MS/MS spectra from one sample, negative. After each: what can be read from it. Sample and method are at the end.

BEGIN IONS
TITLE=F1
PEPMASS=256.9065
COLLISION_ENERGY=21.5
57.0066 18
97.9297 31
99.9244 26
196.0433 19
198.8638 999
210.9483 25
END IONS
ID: Likely inorganic or metal-containing ion. A better scan would help confirm this. (p = 0.78). RT 2446 s.

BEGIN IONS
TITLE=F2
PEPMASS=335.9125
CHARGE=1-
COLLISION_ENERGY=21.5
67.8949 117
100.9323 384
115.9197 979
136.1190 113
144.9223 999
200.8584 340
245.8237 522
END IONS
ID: Likely inorganic or metal-containing ion. (p = 0.80). RT 2450 s.

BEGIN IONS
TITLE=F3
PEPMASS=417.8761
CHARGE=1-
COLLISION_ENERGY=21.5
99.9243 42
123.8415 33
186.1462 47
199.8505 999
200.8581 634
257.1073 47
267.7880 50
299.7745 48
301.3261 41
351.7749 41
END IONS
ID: Likely inorganic or metal-containing ion. (p = 0.80). RT 2452 s.

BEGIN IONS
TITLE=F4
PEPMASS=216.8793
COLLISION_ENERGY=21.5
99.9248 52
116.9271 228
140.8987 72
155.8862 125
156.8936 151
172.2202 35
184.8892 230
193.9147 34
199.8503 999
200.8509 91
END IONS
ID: Likely inorganic or metal-containing ion. (p = 0.80) The spectrum may be mixed. RT 2442 s.

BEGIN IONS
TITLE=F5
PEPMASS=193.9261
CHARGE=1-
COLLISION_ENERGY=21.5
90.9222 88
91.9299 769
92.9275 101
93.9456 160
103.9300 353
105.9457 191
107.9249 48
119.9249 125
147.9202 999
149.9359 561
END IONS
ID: Likely inorganic or metal-containing ion. (p = 0.80). RT 2449 s.

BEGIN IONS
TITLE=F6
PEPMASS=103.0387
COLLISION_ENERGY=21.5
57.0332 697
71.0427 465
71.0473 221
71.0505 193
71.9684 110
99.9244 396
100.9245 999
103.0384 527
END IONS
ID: Losses from the precursor: CH2O2 to 57.0332. The spectrum may be mixed. RT 2442 s.

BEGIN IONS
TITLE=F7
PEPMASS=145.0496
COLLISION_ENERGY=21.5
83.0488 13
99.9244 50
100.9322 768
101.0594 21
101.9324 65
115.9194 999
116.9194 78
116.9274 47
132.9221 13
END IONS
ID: Likely inorganic or metal-containing ion. (p = 0.80) The spectrum may be mixed. RT 2445 s.

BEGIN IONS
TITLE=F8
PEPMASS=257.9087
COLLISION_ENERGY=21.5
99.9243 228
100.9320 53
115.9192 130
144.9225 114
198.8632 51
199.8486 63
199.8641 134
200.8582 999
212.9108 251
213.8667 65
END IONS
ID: Likely inorganic or metal-containing ion. (p = 0.80). RT 2446 s.

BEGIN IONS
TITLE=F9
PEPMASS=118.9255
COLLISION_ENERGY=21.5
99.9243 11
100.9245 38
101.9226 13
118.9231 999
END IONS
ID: Likely inorganic or metal-containing ion. (p = 0.80). RT 2452 s.

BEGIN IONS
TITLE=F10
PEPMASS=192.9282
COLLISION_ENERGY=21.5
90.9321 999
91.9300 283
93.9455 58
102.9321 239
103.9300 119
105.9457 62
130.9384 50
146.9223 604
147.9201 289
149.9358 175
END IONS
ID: Likely inorganic or metal-containing ion. (p = 0.80). RT 2449 s.

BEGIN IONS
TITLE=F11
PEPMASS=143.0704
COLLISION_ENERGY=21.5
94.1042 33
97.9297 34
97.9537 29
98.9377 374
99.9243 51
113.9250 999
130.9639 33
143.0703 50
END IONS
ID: Likely inorganic or metal-containing ion. (p = 0.80) The spectrum may be mixed. RT 2450 s.

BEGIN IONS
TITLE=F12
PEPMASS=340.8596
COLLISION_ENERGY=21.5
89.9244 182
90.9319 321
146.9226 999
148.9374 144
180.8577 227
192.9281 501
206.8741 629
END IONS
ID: Likely inorganic or metal-containing ion. (p = 0.80). RT 2449 s.

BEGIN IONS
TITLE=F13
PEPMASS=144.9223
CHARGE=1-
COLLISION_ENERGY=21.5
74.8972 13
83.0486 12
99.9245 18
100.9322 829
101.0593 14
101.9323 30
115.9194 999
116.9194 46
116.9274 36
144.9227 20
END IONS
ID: Likely inorganic or metal-containing ion. (p = 0.80). RT 2447 s.

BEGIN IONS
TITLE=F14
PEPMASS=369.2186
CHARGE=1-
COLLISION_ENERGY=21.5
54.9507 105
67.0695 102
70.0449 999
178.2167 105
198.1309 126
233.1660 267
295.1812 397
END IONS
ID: Ion formula probably C22H29N2O3-. A better scan would help confirm this. Some main peaks are unassigned, so the spectrum may be mixed. RT 2447 s.

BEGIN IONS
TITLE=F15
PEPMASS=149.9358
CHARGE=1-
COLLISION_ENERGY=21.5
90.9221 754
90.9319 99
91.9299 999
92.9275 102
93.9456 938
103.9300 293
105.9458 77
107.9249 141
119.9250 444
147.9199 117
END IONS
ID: Likely inorganic or metal-containing ion. (p = 0.80). RT 2441 s.

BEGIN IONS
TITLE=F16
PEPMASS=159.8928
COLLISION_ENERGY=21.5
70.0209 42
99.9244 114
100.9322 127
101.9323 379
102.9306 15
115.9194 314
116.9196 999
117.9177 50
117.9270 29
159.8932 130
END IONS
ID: Likely inorganic or metal-containing ion. (p = 0.80) The spectrum may be mixed. RT 2448 s.

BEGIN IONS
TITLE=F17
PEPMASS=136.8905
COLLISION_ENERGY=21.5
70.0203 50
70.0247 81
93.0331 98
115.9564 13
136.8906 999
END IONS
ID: Likely inorganic or metal-containing ion. A better scan would help confirm this. (p = 0.78). RT 2446 s.

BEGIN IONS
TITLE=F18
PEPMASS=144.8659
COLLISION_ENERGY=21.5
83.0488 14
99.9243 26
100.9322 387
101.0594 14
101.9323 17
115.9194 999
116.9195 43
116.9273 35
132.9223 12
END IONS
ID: Likely inorganic or metal-containing ion. (p = 0.80) The spectrum may be mixed. RT 2448 s.

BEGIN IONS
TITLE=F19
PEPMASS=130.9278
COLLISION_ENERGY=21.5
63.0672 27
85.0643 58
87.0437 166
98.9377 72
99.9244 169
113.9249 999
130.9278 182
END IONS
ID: Likely inorganic or metal-containing ion. (p = 0.80). RT 2452 s.

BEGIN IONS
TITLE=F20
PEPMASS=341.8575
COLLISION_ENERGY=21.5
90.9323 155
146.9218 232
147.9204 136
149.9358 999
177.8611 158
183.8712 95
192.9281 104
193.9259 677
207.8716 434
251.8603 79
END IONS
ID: Likely inorganic or metal-containing ion. (p = 0.80). RT 2449 s.

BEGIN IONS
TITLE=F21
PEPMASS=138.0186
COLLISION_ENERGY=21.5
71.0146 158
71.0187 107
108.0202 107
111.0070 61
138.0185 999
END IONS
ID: Likely inorganic or metal-containing ion. A better scan would help confirm this. (p = 0.78). RT 2447 s.

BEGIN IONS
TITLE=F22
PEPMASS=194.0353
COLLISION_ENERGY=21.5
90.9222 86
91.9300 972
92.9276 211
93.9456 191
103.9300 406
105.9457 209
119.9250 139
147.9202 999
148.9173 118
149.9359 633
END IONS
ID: Likely inorganic or metal-containing ion. (p = 0.80) The spectrum may be mixed. RT 2443 s.

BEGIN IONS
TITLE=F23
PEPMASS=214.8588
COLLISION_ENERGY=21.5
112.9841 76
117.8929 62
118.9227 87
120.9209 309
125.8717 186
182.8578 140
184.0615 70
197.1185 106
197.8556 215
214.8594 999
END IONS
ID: Likely inorganic or metal-containing ion. (p = 0.80) The spectrum may be mixed. RT 2442 s.

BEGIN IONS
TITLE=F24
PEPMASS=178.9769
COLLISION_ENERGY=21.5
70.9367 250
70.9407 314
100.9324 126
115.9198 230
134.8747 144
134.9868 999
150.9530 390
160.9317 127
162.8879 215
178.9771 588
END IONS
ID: Likely inorganic or metal-containing ion. (p = 0.80). RT 2448 s.

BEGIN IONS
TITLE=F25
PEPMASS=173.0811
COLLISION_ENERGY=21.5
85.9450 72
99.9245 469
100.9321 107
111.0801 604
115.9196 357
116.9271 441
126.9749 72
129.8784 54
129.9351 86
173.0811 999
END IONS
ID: Likely inorganic or metal-containing ion. (p = 0.80). RT 2450 s.

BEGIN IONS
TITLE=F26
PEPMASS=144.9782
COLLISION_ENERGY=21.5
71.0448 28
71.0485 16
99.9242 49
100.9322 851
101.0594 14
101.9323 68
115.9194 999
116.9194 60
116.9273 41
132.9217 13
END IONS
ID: Likely inorganic or metal-containing ion. (p = 0.80) The spectrum may be mixed. RT 2452 s.

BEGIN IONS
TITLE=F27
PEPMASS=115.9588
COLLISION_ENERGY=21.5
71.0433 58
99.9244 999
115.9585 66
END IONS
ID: Likely inorganic or metal-containing ion. A better scan would help confirm this. (p = 0.78) The spectrum may be mixed. RT 2445 s.

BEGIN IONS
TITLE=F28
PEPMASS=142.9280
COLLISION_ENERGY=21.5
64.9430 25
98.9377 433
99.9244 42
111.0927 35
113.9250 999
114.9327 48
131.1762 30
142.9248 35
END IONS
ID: Likely inorganic or metal-containing ion. A better scan would help confirm this. (p = 0.78). RT 2449 s.

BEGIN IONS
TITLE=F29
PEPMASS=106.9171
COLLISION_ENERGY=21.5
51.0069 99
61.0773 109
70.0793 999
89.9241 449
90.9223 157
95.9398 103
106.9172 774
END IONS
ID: Likely inorganic or metal-containing ion. A better scan would help confirm this. (p = 0.78). RT 2445 s.

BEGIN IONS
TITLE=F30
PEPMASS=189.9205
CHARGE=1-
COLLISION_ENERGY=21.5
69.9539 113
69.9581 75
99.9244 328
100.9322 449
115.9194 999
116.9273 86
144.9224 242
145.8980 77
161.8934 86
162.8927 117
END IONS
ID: Likely inorganic or metal-containing ion. (p = 0.80). RT 2446 s.

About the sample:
Sample origin: Solanum lycopersicum
Instrument: Thermo Q Exactive Plus Orbitrap
Treatment: control (no waterlogging)
Method: C30 reversed phase, negative mode
Extract: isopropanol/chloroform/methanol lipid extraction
Strain: Moneymaker
Material: roots
Data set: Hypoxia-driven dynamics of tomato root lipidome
